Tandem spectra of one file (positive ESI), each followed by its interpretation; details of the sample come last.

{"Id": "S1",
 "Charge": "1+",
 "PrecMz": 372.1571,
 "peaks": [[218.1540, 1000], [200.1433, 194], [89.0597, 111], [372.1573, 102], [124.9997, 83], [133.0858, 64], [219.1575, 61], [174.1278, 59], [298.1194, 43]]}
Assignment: Fragments with one fitting formula: 174.1278 C12H16N+, 133.0858 C6H13O3+, 89.0597 C4H9O2+. Tentative formulas, best first: C17H27NO6P+ (score 0.30, explains 88%). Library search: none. tR 2.0 min.

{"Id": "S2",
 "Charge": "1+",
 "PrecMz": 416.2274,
 "peaks": [[416.2277, 1000, "precursor"], [89.0597, 879, "C4H9O2+"], [133.0858, 505, "C6H13O3+"], [172.0967, 229, "C8H14NO3+"], [177.1120, 136, "C8H17O4+"], [106.0652, 122, "C7H8N+"], [73.0287, 121, "C3H5O2+"], [202.1074, 121, "C9H16NO4+"], [86.0964, 114, "C5H12N+"], [312.1805, 105, "C16H26NO5+"], [87.0441, 84, "C4H7O2+"], [262.1434, 80], [68.0497, 78, "C4H6N+"], [70.0653, 77, "C4H8N+"], [177.0904, 76, "C11H13O2+"], [100.0755, 76, "C5H10NO+"], [59.0495, 72, "C3H7O+"], [132.0657, 68, "C5H10NO3+"], [244.1333, 68], [136.0754, 63, "C8H10NO+"], [151.0749, 62, "C9H11O2+"], [123.0804, 60, "C8H11O+"], [398.2159, 59, "C20H32NO7+ (H2O lost)"], [340.1748, 57, "C17H26NO6+ (C3H8O2 lost)"], [149.0963, 55, "C10H13O+"], [232.1184, 53, "C10H18NO5+"], [399.2598, 52], [366.1909, 49, "C19H28NO6+ (CH6O2 lost)"]]}
Assignment: Ion formula probably C20H34NO8+. This scan alone may not settle the call. Confidence 0.83. tR 2.1 min.

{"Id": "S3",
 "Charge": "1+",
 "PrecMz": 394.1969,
 "peaks": [[86.0965, 1000, "C5H12N+"], [200.1392, 330, "C9H18N3O2+"], [120.0807, 300, "C8H10N+"], [235.1073, 207, "C12H15N2O3+"], [166.0862, 197, "C9H12NO2+"], [229.1176, 188, "C10H17N2O4+"], [183.1128, 184, "C9H15N2O2+"], [201.1232, 144, "C9H17N2O3+"], [281.1132, 121, "C13H17N2O5+"], [70.0654, 111, "C4H8N+"], [155.1181, 94, "C8H15N2O+"], [72.0811, 91, "C4H10N+"], [58.0656, 79, "C3H8N+"], [141.1018, 66, "C7H13N2O+"], [201.1425, 59], [110.0712, 52, "C5H8N3+"], [88.0391, 52, "C3H6NO2+"], [129.1018, 52, "C6H13N2O+"]]}
Assignment: Likely formula C19H27N3O6 ([M+H]+, ion C19H28N3O6+). Confidence 0.97. tR 2.1 min.
Candidates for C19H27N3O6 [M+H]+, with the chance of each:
Ile-Asp-Phe, CCC(C)C(N)C(=O)NC(CC(=O)O)C(=O)NC(Cc1ccccc1)C(=O)O, p=0.30
Leu-Asp-Phe, CC(C)CC(N)C(=O)NC(CC(=O)O)C(=O)NC(Cc1ccccc1)C(=O)O, p=0.12
not listed, p=0.58

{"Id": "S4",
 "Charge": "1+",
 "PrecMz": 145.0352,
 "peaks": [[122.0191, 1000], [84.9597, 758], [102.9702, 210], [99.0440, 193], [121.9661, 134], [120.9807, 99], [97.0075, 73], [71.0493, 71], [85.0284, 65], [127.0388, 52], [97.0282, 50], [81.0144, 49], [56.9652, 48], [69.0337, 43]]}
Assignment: Fragments with one fitting formula: 99.0440 C5H7O2+, 85.0284 C4H5O2+, 71.0493 C4H7O+. No formula scored well. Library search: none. tR 2.0 min.

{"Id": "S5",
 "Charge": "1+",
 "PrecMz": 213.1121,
 "peaks": [[155.0701, 1000, "C8H11O3+ (C3H6O lost)"], [163.0753, 570, "C10H11O2+ (CH6O2 lost)"], [111.0804, 539, "C7H11O+"], [93.0698, 486, "C7H9+"], [109.0647, 481, "C7H9O+"], [149.9402, 479], [127.0751, 399, "C7H11O2+ (C4H6O2 lost)"], [213.1125, 343, "precursor"], [135.0803, 284, "C9H11O+ (C2H6O3 lost)"], [89.0597, 246, "C4H9O2+"], [153.0911, 200, "C9H13O2+ (C2H4O2 lost)"], [91.0540, 199, "C7H7+"], [107.0855, 180, "C8H11+"], [171.1015, 178, "C9H15O3+ (C2H2O lost)"], [95.0490, 167, "C6H7O+"], [97.0648, 164, "C6H9O+"], [131.9297, 159], [88.0758, 150], [83.0855, 128, "C6H11+"], [195.1013, 123, "C11H15O3+ (H2O lost)"], [58.0655, 70], [107.0486, 64, "C7H7O+"], [194.0806, 62], [125.0961, 61, "C8H13O+ (C3H4O3 lost)"], [195.1211, 61], [55.0548, 60, "C4H7+"], [121.0650, 52, "C8H9O+ (C3H8O3 lost)"], [139.0754, 52, "C8H11O2+ (C3H6O2 lost)"]]}
Assignment: Likely formula C11H16O4 ([M+H]+, ion C11H17O4+). Confidence 0.76. tR 2.1 min.

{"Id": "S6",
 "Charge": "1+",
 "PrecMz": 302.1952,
 "peaks": [[143.1178, 1000], [202.1072, 591, "C9H16NO4+"], [86.0964, 471, "C5H12N+"], [302.1953, 313, "precursor"], [171.1127, 182], [284.1848, 178, "C15H26NO4+ (H2O lost)"], [75.0554, 144], [240.1591, 140, "C13H22NO3+ (C2H6O2 lost)"], [132.0654, 128, "C5H10NO3+"], [226.1438, 103, "C12H20NO3+ (C3H8O2 lost)"], [132.1018, 101, "C6H14NO2+"]]}
Assignment: Likely formula C15H27NO5 ([M+H]+, ion C15H28NO5+). This scan alone may not settle the call. Confidence 0.80. tR 1.9 min.

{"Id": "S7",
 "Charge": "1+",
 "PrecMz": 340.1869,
 "peaks": [[116.0705, 1000, "C5H10NO2+"], [70.0654, 176, "C4H8N+"], [197.1283, 155, "C10H17N2O2+"], [86.0964, 150, "C5H12N+"], [84.0443, 50, "C4H6NO+"]]}
Assignment: Tentatively CCC(C)C(NC(=O)C1CCC(=O)N1)C(=O)N1CCCC1C(=O)O or a related isomer (C16H25N3O5, [M+H]+). Confidence 0.60. tR 2.0 min.
Candidates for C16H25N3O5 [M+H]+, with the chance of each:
CCC(C)C(NC(=O)C1CCC(=O)N1)C(=O)N1CCCC1C(=O)O, p=0.60
CC(C)CC(NC(=O)C1CCC(=O)N1)C(=O)N1CCCC1C(=O)O, p=0.11
not listed, p=0.29

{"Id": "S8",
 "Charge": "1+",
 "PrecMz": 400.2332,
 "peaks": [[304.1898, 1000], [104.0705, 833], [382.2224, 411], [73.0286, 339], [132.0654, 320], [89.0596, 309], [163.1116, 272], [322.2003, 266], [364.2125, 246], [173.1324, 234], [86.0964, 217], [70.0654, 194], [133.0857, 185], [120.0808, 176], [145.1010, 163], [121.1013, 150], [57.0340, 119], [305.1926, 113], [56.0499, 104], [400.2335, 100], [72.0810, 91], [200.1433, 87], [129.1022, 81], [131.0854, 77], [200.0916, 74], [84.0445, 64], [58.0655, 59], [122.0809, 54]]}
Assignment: Precursor loses H2O to 382.2224, 2 H2O to 364.2125. Tentative formulas, best first: C20H34NO7+ (score 0.58, explains 97%). If C20H34NO7+: peaks explained: 382.2224 C20H32NO6+, 364.2125 C20H30NO5+, 322.2003 C18H28NO4+, 304.1898 C18H26NO3+, 200.1433 C14H18N+, 200.0916 C9H14NO4+, 173.1324 C13H17+, 163.1116 C11H15O+, 145.1010 C11H13+, 133.0857 C6H13O3+, 132.0654 C5H10NO3+, 131.0854 C10H11+, 122.0809 C4H12NO3+, 121.1013 C9H13+, 120.0808 C8H10N+, 104.0705 C4H10NO2+, 89.0596 C4H9O2+, 86.0964 C5H12N+, 84.0445 C4H6NO+, 73.0286 C3H5O2+, 72.0810 C4H10N+, 70.0654 C4H8N+, 58.0655 C3H8N+, 57.0340 C3H5O+, 56.0499 C3H6N+. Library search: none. tR 2.1 min.

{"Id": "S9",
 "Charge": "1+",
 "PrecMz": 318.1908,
 "peaks": [[104.0705, 1000], [318.1908, 714, "precursor"], [86.0965, 382], [300.1796, 250, "C15H26NO5+ (H2O lost)"], [122.0811, 229], [56.0499, 191], [161.0961, 180, "C11H13O+"], [179.1064, 140], [133.1013, 140, "C10H13+"], [91.0543, 80, "C7H7+"], [120.0805, 76], [119.0854, 73, "C9H11+"], [148.0968, 71], [143.0854, 67, "C11H11+"], [188.0705, 64], [70.0655, 63], [205.0971, 60], [86.0602, 53], [117.0698, 49, "C9H9+"], [132.0655, 42]]}
Assignment: Composition C15H28NO6+; not identified further. This scan alone may not settle the call. Confidence 0.94. tR 2.0 min.

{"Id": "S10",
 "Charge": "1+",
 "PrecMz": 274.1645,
 "peaks": [[116.0705, 1000, "C5H10NO2+"], [274.1643, 646, "precursor"], [86.0600, 103, "C4H8NO+"]]}
Assignment: Likely formula C13H23NO5 ([M+H]+, ion C13H24NO5+). This scan alone may not settle the call. Confidence 0.80. tR 2.0 min.

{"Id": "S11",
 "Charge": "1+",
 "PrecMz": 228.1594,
 "peaks": [[228.1592, 1000, "precursor"], [198.1487, 789, "C11H20NO2+ (CH2O lost)"], [56.0499, 615], [58.0655, 428], [168.1382, 104, "C10H18NO+ (C2H4O2 lost)"], [180.1377, 54, "C11H18NO+ (CH4O2 lost)"], [86.0964, 53], [199.1515, 39], [163.9402, 36]]}
Assignment: Ion formula probably C12H22NO3+. This scan alone may not settle the call. Confidence 0.74. tR 2.0 min.

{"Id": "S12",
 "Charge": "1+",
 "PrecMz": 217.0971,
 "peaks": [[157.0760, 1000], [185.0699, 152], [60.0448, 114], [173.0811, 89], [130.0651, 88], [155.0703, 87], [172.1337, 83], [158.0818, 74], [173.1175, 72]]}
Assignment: Precursor loses C2H4O2 to 157.0760. Fragments with one fitting formula: 157.0760 C10H9N2+, 130.0651 C9H8N+, 60.0448 C2H6NO+. Tentative formulas, best first: C12H13N2O2+ (score 0.22, explains 50%). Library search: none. tR 1.9 min.

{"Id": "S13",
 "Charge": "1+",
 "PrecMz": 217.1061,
 "peaks": [[217.1055, 1000, "precursor"], [155.0702, 555, "C8H11O3+ (C2H6O2 lost)"], [173.0807, 531, "C8H13O4+ (C2H4O lost)"], [111.0440, 309, "C6H7O2+"], [129.0544, 107, "C6H9O3+ (C4H8O2 lost)"], [101.0596, 87, "C5H9O2+"], [83.0492, 87, "C5H7O+"], [89.0596, 75, "C4H9O2+"], [55.0546, 54, "C4H7+"], [199.0963, 48, "C10H15O4+ (H2O lost)"], [194.9433, 28], [127.0754, 26, "C7H11O2+ (C3H6O3 lost)"]]}
Assignment: Tentatively Lactone G (AA-DEG), O=C1CCCCC(=O)OCCOCCO1 (C10H16O5, [M+H]+). Confidence 0.62. tR 2.1 min.
Candidates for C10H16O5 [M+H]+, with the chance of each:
Lactone G (AA-DEG), O=C1CCCCC(=O)OCCOCCO1, p=0.62
not listed, p=0.38

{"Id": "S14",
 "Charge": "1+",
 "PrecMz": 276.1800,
 "peaks": [[104.0705, 1000, "C4H10NO2+"], [120.0807, 481, "C8H10N+"], [276.1813, 424, "precursor"], [166.0862, 266], [84.0444, 168, "C4H6NO+"], [56.0499, 146, "C3H6N+"], [231.1130, 131], [258.1699, 128, "C13H24NO4+ (H2O lost)"], [158.0812, 86, "C7H12NO3+"], [86.0964, 79, "C5H12N+"], [140.1067, 53, "C8H14NO+"], [130.0652, 51, "C9H8N+"]]}
Assignment: Ion formula probably C13H26NO5+. Class: Carboxylic acids and derivatives. Confidence 0.82. tR 1.9 min.

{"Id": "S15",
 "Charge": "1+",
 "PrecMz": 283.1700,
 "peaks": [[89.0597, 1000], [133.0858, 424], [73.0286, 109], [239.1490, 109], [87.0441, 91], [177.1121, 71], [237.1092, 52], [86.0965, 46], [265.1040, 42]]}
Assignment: Fragments with one fitting formula: 133.0858 C6H13O3+, 89.0597 C4H9O2+, 87.0441 C4H7O2+, 73.0286 C3H5O2+. Often a marker: 133.0858 (polyethylene glycol unit), 89.0597 (polyethylene glycol unit); isomers are possible. No formula scored well. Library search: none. tR 2.1 min.

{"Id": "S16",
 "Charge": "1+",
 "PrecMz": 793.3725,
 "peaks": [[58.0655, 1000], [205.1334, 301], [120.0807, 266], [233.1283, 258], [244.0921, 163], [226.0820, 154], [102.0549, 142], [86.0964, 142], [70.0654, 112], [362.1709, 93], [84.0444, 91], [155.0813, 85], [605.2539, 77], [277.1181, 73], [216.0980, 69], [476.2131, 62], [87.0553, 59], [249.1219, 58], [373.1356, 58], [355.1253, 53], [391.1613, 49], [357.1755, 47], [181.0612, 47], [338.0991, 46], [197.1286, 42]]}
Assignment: Fragments with one fitting formula: 155.0813 C7H11N2O2+, 120.0807 C8H10N+, 102.0549 C4H8NO2+, 87.0553 C3H7N2O+, 86.0964 C5H12N+, 84.0444 C4H6NO+, 70.0654 C4H8N+, 58.0655 C3H8N+. Often a marker: 120.0807 (phenylalanine immonium); isomers are possible. No formula scored well. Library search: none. tR 2.0 min.

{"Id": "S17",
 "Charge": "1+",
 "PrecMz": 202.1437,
 "peaks": [[116.0705, 1000, "C5H10NO2+ (C5H10O lost)"], [202.1436, 329, "precursor"], [86.0601, 133, "C4H8NO+"], [158.1538, 103, "C9H20NO+ (CO2 lost)"], [56.0500, 46, "C3H6N+"]]}
Assignment: Ion formula probably C10H20NO3+. This scan alone may not settle the call. Confidence 0.69. tR 2.0 min.

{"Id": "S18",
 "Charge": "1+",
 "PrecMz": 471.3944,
 "peaks": [[471.3941, 1000, "precursor"], [86.0964, 316, "C5H12N+"], [70.0654, 202, "C4H8N+"], [72.0810, 94, "C4H10N+"], [84.0807, 40, "C5H10N+"], [116.0705, 38, "C5H10NO2+"], [110.0712, 37], [120.0806, 36, "C8H10N+"], [234.1846, 36, "C15H24NO+"], [84.0443, 34, "C4H6NO+"], [129.1018, 32, "C6H13N2O+"], [132.0659, 32], [73.0287, 31, "C3H5O2+"], [215.1398, 29], [302.1493, 28], [252.2311, 27, "C16H30NO+"], [236.2001, 26, "C15H26NO+"], [136.0754, 17, "C8H10NO+"], [229.1550, 15], [199.1804, 14, "C11H23N2O+"], [102.0548, 13, "C4H8NO2+"]]}
Assignment: Ion formula probably C30H51N2O2+. Confidence 0.50. tR 2.1 min.
Candidates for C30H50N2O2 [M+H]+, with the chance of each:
Petrosin, CC1CN2CCCC3CCCCCC4C(=O)C(C)CN5CCCC(CCCCCC(C1=O)C32)C45, p=0.23
not listed, p=0.77

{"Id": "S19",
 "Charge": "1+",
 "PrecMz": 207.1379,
 "peaks": [[85.0284, 1000, "C4H5O2+"], [123.1167, 879, "C9H15+ (C4H4O2 lost)"], [84.9597, 788], [207.1378, 687, "precursor"], [143.9968, 434], [147.1168, 207, "C11H15+ (C2H4O2 lost)"], [149.0961, 203, "C10H13O+ (C3H6O lost)"], [102.9702, 181], [109.1012, 180, "C8H13+ (C5H6O2 lost)"], [125.9862, 150], [119.0853, 145, "C9H11+ (C4H8O2 lost)"], [189.1272, 144, "C13H17O+ (H2O lost)"], [121.1010, 131, "C9H13+ (C4H6O2 lost)"], [58.0655, 124], [105.0699, 114, "C8H9+"], [125.0596, 114, "C7H9O2+ (C6H10 lost)"], [107.0853, 88, "C8H11+"], [109.0649, 86, "C7H9O+ (C6H10O lost)"], [73.0286, 79, "C3H5O2+"], [147.0806, 74, "C10H11O+ (C3H8O lost)"], [123.0803, 72, "C8H11O+ (C5H8O lost)"], [120.9806, 70], [165.1271, 64, "C11H17O+ (C2H2O lost)"], [81.0700, 59, "C6H9+"], [145.1011, 57, "C11H13+ (C2H6O2 lost)"], [95.0854, 57, "C7H11+"], [87.0439, 49, "C4H7O2+"], [124.1199, 47]]}
Assignment: Likely formula C13H18O2 ([M+H]+, ion C13H19O2+). Confidence 0.87. tR 2.0 min.

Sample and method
Source given for the study: environmental samples
Acquired on: Q Exactive
Preparation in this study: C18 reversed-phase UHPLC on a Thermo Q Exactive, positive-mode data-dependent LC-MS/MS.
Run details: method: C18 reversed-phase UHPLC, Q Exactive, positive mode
Dataset: EMP 500 Metabolomics
Repository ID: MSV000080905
